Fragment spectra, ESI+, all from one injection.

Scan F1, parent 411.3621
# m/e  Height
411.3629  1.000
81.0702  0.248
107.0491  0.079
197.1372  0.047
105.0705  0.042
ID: Tentative composition C29H47O+. Retention 951 s.
Chance of each structure for C29H46O [M+H]+: Stigmasta-3,5-dien-7-one, CCC(CCC(C)C1CCC2C3C(=O)C=C4C=CCCC4(C)C3CCC12C)C(C)C 0.27; CCCCCC1CCC(C2CCC3CC(c4ccc(OCC)cc4)CCC3C2)CC1 0.07; Calysterol, CC(C)C1=C(CC(C)C2CCC3C4CC=C5CC(O)CCC5(C)C4CCC23C)C1C 0.04; CCCCCC1CCC(c2ccc(OCC=CC3CCC(CCC)CC3)cc2)CC1 0.04; other 0.58

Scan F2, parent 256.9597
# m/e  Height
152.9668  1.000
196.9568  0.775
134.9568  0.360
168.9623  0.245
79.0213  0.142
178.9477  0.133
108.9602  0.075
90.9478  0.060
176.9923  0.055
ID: Likely inorganic or metal-containing ion. Retention 980 s.

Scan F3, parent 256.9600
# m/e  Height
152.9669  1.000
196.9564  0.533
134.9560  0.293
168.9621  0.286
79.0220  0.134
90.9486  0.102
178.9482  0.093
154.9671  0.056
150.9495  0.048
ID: Likely inorganic or metal-containing ion. Retention 980 s.

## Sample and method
Organism or sample type: Streptomyces sp. BRA-346
Mass spectrometer: ESI-qQTOF Impact II
Run details: extract: ethyl acetate crude extract; method: positive mode UPLC-MS/MS; medium: A1
Title: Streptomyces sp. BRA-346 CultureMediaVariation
Tags: Marine Bacteria, Epoxyketone peptides, Proteasome inhibitors, Lipopeptides, Metabolomics, NP3_MS_Workflow
